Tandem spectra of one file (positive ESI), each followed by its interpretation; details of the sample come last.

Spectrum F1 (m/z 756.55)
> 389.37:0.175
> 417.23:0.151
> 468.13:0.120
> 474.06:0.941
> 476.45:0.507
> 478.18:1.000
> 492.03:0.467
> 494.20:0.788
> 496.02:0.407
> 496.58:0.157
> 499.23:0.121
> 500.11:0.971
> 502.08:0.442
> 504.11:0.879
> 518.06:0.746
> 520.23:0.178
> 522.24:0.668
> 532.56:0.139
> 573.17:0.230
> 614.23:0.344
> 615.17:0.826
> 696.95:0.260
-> Best ion formula, uncertain: C42H79NO8P+. RT = 20.3 min

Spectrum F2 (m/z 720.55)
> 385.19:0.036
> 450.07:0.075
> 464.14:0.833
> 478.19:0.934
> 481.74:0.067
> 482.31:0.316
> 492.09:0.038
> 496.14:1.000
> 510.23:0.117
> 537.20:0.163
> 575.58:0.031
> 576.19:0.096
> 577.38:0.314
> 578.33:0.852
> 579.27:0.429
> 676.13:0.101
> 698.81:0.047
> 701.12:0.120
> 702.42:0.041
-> Best ion formula, uncertain: C39H79NO8P+. RT = 22.6 min

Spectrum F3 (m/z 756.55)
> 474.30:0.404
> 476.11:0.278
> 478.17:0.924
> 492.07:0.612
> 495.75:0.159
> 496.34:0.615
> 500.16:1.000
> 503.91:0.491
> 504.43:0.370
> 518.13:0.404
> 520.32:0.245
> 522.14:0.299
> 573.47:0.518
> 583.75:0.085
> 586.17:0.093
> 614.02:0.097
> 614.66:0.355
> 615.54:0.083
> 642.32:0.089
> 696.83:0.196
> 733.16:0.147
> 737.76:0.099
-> Best ion formula, uncertain: C42H79NO8P+. RT = 20.5 min

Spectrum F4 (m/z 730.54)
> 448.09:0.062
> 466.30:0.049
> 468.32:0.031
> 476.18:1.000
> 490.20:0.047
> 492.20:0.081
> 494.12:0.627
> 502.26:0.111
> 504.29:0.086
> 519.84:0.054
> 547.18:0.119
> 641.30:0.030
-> Best ion formula, uncertain: C40H77NO8P+. RT = 18.9 min

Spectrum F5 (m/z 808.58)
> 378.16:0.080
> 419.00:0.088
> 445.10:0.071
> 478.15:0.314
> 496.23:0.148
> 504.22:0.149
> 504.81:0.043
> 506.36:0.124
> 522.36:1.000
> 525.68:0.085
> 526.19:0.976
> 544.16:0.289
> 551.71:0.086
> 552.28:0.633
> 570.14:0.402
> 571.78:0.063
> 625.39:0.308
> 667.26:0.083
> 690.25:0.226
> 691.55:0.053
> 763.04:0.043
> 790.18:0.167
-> Best ion formula, uncertain: C46H83NO8P+. RT = 21.6 min

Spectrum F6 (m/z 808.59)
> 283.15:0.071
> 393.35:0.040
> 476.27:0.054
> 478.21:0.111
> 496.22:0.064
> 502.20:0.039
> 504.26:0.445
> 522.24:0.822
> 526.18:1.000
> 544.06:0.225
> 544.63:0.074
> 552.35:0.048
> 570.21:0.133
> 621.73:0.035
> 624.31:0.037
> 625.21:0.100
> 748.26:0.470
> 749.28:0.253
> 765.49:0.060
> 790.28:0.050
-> Best ion formula, uncertain: C46H83NO8P+. RT = 22.3 min

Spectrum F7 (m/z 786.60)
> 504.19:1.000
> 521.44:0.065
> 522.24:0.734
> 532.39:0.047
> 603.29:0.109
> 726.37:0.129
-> Best ion formula, uncertain: C44H85NO8P+. RT = 24.7 min

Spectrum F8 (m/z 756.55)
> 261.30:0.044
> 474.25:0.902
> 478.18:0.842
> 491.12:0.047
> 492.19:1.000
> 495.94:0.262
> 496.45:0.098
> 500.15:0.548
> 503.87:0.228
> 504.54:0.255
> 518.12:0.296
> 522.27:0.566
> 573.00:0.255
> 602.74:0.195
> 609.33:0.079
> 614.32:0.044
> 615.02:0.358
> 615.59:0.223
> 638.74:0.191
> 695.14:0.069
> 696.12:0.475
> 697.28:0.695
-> Best ion formula, uncertain: C42H79NO8P+. RT = 20.8 min

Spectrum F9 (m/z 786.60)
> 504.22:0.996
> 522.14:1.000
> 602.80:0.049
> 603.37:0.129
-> Best ion formula, uncertain: C44H85NO8P+. A better scan would help confirm this. RT = 25.0 min

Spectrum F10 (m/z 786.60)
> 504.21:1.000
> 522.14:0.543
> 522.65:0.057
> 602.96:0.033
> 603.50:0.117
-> Best ion formula, uncertain: C44H85NO8P+. RT = 25.0 min

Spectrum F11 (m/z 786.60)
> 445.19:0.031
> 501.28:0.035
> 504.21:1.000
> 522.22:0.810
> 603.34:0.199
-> Best ion formula, uncertain: C44H85NO8P+. RT = 24.9 min

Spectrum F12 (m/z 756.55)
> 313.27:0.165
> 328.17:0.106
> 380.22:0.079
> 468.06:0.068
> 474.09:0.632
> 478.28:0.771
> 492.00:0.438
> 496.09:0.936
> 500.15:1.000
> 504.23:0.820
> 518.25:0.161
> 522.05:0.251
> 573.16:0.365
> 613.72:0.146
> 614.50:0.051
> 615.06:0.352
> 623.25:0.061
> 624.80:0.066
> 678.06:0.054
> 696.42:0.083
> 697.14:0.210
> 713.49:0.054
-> Best ion formula, uncertain: C42H79NO8P+. RT = 20.6 min

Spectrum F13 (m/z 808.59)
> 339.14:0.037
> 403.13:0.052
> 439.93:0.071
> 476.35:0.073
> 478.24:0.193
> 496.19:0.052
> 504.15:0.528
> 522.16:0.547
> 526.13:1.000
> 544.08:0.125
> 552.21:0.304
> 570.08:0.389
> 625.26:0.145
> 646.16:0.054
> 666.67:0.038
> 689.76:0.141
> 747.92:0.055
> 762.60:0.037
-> Best ion formula, uncertain: C46H83NO8P+. RT = 21.9 min

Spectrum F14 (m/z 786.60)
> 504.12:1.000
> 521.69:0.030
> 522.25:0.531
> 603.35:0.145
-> Best ion formula, uncertain: C44H85NO8P+. RT = 24.9 min

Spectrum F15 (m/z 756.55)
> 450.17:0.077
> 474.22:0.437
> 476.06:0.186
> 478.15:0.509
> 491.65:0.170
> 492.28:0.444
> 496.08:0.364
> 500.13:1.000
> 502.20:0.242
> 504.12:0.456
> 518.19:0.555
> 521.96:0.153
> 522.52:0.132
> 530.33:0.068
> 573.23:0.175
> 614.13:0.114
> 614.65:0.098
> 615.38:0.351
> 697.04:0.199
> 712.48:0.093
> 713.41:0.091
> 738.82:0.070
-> Best ion formula, uncertain: C42H79NO8P+. RT = 20.4 min

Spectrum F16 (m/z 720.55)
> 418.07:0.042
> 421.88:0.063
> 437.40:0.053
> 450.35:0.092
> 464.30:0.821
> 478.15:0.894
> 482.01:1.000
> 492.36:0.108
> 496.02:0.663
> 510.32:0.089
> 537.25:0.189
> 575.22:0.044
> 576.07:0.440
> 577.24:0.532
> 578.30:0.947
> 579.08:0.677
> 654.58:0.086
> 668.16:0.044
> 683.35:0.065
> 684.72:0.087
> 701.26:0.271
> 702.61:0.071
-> Best ion formula, uncertain: C39H79NO8P+. A better scan would help confirm this. RT = 22.6 min

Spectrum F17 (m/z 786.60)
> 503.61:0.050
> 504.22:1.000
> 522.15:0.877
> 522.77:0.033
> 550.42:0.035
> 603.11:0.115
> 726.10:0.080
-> Best ion formula, uncertain: C44H85NO8P+. RT = 24.8 min

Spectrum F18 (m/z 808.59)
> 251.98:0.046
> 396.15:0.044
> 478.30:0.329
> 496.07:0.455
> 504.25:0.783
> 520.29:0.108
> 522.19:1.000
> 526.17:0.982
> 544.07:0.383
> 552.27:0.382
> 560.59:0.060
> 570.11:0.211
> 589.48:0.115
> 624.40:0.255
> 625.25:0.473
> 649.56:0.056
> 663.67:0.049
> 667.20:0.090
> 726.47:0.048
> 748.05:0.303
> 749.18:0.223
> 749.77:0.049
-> Best ion formula, uncertain: C46H83NO8P+. RT = 22.2 min

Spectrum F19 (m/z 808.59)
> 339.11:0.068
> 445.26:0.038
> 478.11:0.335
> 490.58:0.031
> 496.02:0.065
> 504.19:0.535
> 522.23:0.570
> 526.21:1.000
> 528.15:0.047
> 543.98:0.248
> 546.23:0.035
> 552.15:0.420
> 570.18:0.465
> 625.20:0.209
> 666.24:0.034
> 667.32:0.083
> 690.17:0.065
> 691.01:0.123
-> Best ion formula, uncertain: C46H83NO8P+. RT = 21.6 min

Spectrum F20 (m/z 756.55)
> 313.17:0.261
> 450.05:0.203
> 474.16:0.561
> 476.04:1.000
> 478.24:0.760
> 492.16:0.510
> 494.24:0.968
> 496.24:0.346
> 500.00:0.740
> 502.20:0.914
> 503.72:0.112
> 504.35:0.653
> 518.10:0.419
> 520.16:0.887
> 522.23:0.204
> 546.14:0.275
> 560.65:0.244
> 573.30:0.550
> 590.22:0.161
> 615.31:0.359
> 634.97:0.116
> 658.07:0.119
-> Best ion formula, uncertain: C42H79NO8P+. RT = 20.0 min

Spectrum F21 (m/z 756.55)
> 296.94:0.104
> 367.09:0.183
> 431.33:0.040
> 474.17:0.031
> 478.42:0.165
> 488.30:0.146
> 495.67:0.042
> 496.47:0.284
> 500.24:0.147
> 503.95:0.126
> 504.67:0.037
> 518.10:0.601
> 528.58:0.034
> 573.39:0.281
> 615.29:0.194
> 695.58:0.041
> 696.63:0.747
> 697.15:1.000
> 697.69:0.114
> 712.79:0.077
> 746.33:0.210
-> Best ion formula, uncertain: C42H79NO8P+. RT = 20.9 min

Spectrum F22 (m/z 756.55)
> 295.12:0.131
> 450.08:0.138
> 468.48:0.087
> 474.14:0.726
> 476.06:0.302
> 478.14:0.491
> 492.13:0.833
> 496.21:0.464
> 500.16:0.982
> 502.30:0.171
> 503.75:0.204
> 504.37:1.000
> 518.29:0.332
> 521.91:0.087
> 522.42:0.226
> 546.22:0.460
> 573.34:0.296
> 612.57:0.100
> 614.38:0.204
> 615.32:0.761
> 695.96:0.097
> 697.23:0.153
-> Tentatively the lipid PC 34:3 (C42H78NO8P, [M+H]+). RT = 20.5 min

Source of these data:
Source: Homo sapiens
Preparation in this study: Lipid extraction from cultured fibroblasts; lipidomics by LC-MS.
Treatment: mock infection
Genotype: PEX3 knockdown
Material: fibroblast cells
Project: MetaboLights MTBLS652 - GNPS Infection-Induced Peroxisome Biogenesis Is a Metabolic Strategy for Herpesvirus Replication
Tags: GNPS Metabolomics MetaboLights
